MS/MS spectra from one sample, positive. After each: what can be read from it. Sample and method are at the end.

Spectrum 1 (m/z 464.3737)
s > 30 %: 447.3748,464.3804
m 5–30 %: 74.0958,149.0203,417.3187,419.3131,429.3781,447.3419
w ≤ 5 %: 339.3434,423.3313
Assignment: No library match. No formula scored well. Small ions: 74.0958 C4H12N+. Retention 316 s.

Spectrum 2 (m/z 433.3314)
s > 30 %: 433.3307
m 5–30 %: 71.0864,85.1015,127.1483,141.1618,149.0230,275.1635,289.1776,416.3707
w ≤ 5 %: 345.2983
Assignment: C27H45O4+; most likely C27H44O4 as [M+H]+. No structure assigned. Likely class: Benzene and substituted derivatives. Retention 307 s.
Peaks: m/z 71.0864 C5H11+ | m/z 85.1015 C6H13+ | m/z 127.1483 C9H19+ | m/z 149.0230 C8H5O3+ | m/z 275.1635 C17H23O3+ | m/z 289.1776 C18H25O3+ | m/z 345.2983 C20H41O4+ | m/z 433.3307 C27H45O4+ (precursor)
Chance of each structure for C27H44O4 [M+H]+: 0.30 2-O-decyl 1-O-nonyl benzene-1,2-dicarboxylate, CCCCCCCCCCOC(=O)c1ccccc1C(=O)OCCCCCCCCC | 0.03 CC(C)CCCCCCCOC(=O)c1ccccc1C(=O)OCCCCCCC(C)C | 0.03 CC(CCCOC(=O)c1ccccc1C(=O)OCCC(C)CC(C)(C)C)CC(C)(C)C (in silico) | 0.64 not listed

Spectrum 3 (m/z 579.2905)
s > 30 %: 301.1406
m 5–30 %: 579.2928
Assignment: Composition C32H44NaO8+; not identified further. A better scan would help confirm this. Retention 299 s.
Peaks: m/z 301.1406 C16H22NaO4+ | m/z 579.2928 C32H44NaO8+ (precursor)

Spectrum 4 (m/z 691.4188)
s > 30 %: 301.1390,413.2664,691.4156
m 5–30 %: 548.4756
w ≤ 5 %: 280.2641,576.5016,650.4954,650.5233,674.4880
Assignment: Best ion formula, uncertain: C40H60NaO8+. Retention 310 s.
Peaks: m/z 301.1390 C16H22NaO4+ | m/z 691.4156 C40H60NaO8+ (precursor)

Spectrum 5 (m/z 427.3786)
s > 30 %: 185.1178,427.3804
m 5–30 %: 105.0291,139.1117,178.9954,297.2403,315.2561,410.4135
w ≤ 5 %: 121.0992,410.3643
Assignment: C26H51O4+; most likely C26H50O4 as [M+H]+. No structure assigned. A better scan would help confirm this. Retention 321 s.
Peaks: m/z 139.1117 C9H15O+ | m/z 185.1178 C10H17O3+ | m/z 297.2403 C18H33O3+ | m/z 427.3804 C26H51O4+ (precursor)
Chance of each structure for C26H50O4 [M+H]+: 0.24 Dioctyl sebacate, CCCCCCCCOC(=O)CCCCCCCCC(=O)OCCCCCCCC | 0.24 bis (2ethylhexyl) sebacate, CCCCC(CC)COC(=O)CCCCCCCCC(=O)OCC(CC)CCCC | 0.09 bis(2-ethylhexyl) 2-ethyloctanedioate, CCCCC(CC)COC(=O)CCCCCC(CC)C(=O)OCC(CC)CCCC | 0.43 not listed

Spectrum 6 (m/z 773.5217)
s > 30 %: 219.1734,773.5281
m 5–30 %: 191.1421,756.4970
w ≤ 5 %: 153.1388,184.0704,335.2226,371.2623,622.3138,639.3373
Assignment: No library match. No formula scored well. Neutral losses: NH3 to 756.4970. Small ions: 153.1388 C9H17N2+. Retention 282 s.

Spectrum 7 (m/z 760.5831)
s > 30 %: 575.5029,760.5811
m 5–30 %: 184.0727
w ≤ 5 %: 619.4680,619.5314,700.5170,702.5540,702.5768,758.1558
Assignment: Best ion formula, uncertain: C42H83NO8P+. Retention 332 s.
Peaks: m/z 184.0727 C5H15NO4P+ | m/z 575.5029 C37H67O4+ | m/z 760.5811 C42H83NO8P+ (precursor)

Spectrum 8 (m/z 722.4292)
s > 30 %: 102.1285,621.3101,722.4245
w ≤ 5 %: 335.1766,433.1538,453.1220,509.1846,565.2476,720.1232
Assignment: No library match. Tentative formulas, best first: C35H64NO14+ (score 0.24, explains 91%). Small ions: 102.1285 C6H16N+. Retention 287 s.

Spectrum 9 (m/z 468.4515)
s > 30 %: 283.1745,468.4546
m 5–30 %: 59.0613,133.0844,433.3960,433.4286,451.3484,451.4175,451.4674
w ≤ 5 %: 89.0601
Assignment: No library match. No formula scored well. Small ions: 89.0601 C4H9O2+, 59.0613 C2H7N2+. Retention 316 s.

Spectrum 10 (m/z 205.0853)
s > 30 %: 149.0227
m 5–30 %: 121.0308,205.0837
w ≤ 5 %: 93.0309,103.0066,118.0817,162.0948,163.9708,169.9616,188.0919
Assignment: Likely Monobutyl phthalate, CCCCOC(=O)c1ccccc1C(=O)O (C12H14O4, [M+H-H2O]+). Likely class: Benzene and substituted derivatives. A better scan would help confirm this. Retention 301 s.
Peaks: m/z 149.0227 C8H5O3+ (piece *C(=O)c1ccccc1C(=O)O) | m/z 205.0837 C12H13O3+ (precursor)
Chance of each structure for C12H14O4 [M+H-H2O]+: 0.74 Monobutyl phthalate, CCCCOC(=O)c1ccccc1C(=O)O | 0.26 not listed

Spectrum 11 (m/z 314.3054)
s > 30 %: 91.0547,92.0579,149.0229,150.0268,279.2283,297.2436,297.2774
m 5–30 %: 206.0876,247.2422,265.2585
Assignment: Composition C19H40NO2+; not identified further. Retention 294 s.

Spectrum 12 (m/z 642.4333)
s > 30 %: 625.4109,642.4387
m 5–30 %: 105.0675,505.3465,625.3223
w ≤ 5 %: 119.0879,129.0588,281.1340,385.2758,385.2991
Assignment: Best ion formula, uncertain: C37H61N3O4P+. A better scan would help confirm this. Retention 302 s.
Peaks: m/z 625.4109 C37H58N2O4P+ | m/z 642.4387 C37H61N3O4P+ (precursor)

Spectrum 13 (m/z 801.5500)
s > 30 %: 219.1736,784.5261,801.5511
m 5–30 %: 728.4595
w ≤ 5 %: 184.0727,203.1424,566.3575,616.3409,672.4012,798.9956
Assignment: [M+NH4]+ of C48H69N3O6; best candidate, uncertain: Irganox 3114, CC(C)(C)c1cc(Cn2c(=O)n(Cc3cc(C(C)(C)C)c(O)c(C(C)(C)C)c3)c(=O)n(Cc3cc(C(C)(C)C)c(O)c(C(C)(C)C)c3)c2=O)cc(C(C)(C)C)c1O. Likely class: Benzene and substituted derivatives. Retention 330 s.
Peaks: m/z 219.1736 C15H23O+ | m/z 728.4595 C44H62N3O6+ | m/z 784.5261 C48H70N3O6+ | m/z 801.5511 C48H73N4O6+ (precursor)
Chance of each structure for C48H69N3O6 [M+NH4]+: 0.66 Irganox 3114, CC(C)(C)c1cc(Cn2c(=O)n(Cc3cc(C(C)(C)C)c(O)c(C(C)(C)C)c3)c(=O)n(Cc3cc(C(C)(C)C)c(O)c(C(C)(C)C)c3)c2=O)cc(C(C)(C)C)c1O | 0.34 not listed

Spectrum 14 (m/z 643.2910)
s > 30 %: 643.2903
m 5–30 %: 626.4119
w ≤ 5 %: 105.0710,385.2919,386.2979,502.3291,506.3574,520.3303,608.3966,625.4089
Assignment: Composition C33H50NaO7P2+; not identified further. Another ion of the same compound would help confirm this. Retention 299 s.

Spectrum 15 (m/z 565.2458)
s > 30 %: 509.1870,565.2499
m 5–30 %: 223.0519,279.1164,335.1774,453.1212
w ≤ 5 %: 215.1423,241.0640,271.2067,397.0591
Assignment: Best ion formula, uncertain: C29H43O7P2+. Retention 281 s.
Peaks: m/z 223.0519 C11H12O3P+ | m/z 271.2067 C19H27O+ | m/z 279.1164 C22H15+ | m/z 397.0591 C17H19O7P2+ | m/z 453.1212 C21H27O7P2+ | m/z 509.1870 C25H35O7P2+ | m/z 565.2499 C29H43O7P2+ (precursor)

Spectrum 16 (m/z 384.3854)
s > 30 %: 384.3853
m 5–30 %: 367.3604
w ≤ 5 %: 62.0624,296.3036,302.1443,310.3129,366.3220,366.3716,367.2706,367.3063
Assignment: Best ion formula, uncertain: C24H50NO2+. A better scan would help confirm this. Retention 314 s.

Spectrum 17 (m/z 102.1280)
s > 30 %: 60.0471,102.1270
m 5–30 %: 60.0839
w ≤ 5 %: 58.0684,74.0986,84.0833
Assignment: Best ion formula, uncertain: C6H16N+. Some main peaks are unassigned, so the spectrum may be mixed. Retention 311 s.

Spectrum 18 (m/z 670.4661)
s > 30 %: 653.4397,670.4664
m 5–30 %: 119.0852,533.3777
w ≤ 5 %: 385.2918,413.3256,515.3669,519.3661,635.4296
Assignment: C40H64NO7+; most likely C40H60O7 as [M+NH4]+. No structure assigned. Retention 326 s.
Peaks: m/z 119.0852 C9H11+ | m/z 519.3661 C31H51O6+ | m/z 653.4397 C40H61O7+ | m/z 670.4664 C40H64NO7+ (precursor)
Chance of each structure for C40H60O7 [M+NH4]+: 0.30 CCCCCCCCCCCCCCCCCC(=O)OCC(O)C1OC(c2ccc(C)cc2)OC2COC(c3ccc(C)cc3)OC21 | 0.03 CCCCCCCCCCCCCCCCCC(=O)OCC(O)C1OC(c2ccc(C)c(C)c2)OC2COC(c3ccccc3)OC21 (in silico) | 0.03 CCCCCCCCCCCCCCCC(=O)OCC(O)C1OC(c2ccc(CC)cc2)OC2COC(c3ccc(CC)cc3)OC21 (in silico) | 0.64 not listed

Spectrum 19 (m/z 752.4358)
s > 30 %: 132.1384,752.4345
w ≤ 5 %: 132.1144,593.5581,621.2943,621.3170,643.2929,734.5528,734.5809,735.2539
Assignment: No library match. Tentative formulas, best first: C43H62NO10+ (score 0.09, explains 62%). Small ions: 132.1384 C7H18NO+. Retention 281 s.

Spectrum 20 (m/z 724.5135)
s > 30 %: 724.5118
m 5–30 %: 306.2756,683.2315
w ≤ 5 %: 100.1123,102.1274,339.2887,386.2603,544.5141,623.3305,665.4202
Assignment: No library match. No formula scored well. Small ions: 102.1274 C6H16N+, 100.1123 C6H14N+. Retention 300 s.

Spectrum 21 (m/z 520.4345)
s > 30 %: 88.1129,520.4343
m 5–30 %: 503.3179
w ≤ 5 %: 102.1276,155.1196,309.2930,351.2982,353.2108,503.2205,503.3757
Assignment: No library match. Tentative formulas, best first: C32H58NO4+ (score 0.23, explains 33%). Small ions: 102.1276 C6H16N+, 88.1129 C5H14N+. Retention 309 s.

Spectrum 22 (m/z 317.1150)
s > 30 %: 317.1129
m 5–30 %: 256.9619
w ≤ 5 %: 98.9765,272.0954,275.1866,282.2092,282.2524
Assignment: Best ion formula, uncertain: C16H22KO4+. Another ion of the same compound would help confirm this. Retention 334 s.

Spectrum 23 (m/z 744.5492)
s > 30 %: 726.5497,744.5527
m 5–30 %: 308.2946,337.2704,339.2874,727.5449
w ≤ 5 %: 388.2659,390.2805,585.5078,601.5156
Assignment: Best ion formula, uncertain: C41H79NO8P+. Retention 327 s.

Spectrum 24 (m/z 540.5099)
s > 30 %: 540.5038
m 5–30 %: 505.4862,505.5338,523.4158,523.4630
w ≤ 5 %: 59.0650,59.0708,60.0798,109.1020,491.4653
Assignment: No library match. No formula scored well. Small ions: 109.1020 C8H13+, 60.0798 C3H10N+. Retention 334 s.

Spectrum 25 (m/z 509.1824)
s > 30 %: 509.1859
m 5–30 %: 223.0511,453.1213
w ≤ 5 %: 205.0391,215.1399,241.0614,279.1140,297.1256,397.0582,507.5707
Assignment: Likely metal adduct ion. Retention 281 s.

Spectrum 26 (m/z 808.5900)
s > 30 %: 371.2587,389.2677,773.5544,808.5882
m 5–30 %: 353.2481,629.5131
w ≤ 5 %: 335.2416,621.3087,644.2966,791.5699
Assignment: Best ion formula, uncertain: C46H82NO10+. Retention 282 s.
Peaks: m/z 335.2416 C17H35O6+ | m/z 353.2481 C24H33O2+ | m/z 371.2587 C24H35O3+ | m/z 389.2677 C24H37O4+ | m/z 629.5131 C40H69O5+ | m/z 773.5544 C46H77O9+ | m/z 791.5699 C46H79O10+ | m/z 808.5882 C46H82NO10+ (precursor)

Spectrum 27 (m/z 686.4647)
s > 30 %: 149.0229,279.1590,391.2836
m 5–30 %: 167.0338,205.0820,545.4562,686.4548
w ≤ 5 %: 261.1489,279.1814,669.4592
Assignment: Best ion formula, uncertain: C40H64NO8+. Another ion of the same compound would help confirm this. Retention 324 s.
Peaks: m/z 149.0229 C8H5O3+ | m/z 167.0338 C8H7O4+ | m/z 261.1489 C16H21O3+ | m/z 279.1590 C16H23O4+ | m/z 279.1814 C13H27O6+ | m/z 391.2836 C24H39O4+ | m/z 545.4562 C35H61O4+ | m/z 686.4548 C40H64NO8+ (precursor)

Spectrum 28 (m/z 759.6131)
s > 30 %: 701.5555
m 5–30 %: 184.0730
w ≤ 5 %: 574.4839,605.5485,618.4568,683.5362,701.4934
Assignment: Best ion formula, uncertain: C44H85N2NaO4P+. A better scan would help confirm this. Retention 325 s.
Peaks: m/z 701.5555 C42H79NaO4P+

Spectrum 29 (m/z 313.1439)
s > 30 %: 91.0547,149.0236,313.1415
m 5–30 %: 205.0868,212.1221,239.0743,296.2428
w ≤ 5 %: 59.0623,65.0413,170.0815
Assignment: [M+H]+ of C19H20O4; probably Benzyl butyl phthalate, CCCCOC(=O)c1ccccc1C(=O)OCc1ccccc1 or a near isomer. Likely class: Benzene and substituted derivatives. A better scan would help confirm this. Retention 306 s.
Peaks: m/z 91.0547 C7H7+ | m/z 149.0236 C8H5O3+ | m/z 205.0868 C12H13O3+ | m/z 313.1415 C19H21O4+ (precursor)
Chance of each structure for C19H20O4 [M+H]+: 0.79 Benzyl butyl phthalate, CCCCOC(=O)c1ccccc1C(=O)OCc1ccccc1 | 0.21 not listed

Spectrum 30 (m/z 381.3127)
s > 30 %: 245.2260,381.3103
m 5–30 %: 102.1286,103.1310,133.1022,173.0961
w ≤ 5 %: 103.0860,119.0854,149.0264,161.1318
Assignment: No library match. Tentative formulas, best first: C22H41N2O3+ (score 0.12, explains 67%). Small ions: 133.1022 C10H13+, 102.1286 C6H16N+. Retention 306 s.

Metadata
Species: Mus musculus
Strain: C57BL/6
Material: sciatic nerve
Time: 24 weeks of age
Treatment: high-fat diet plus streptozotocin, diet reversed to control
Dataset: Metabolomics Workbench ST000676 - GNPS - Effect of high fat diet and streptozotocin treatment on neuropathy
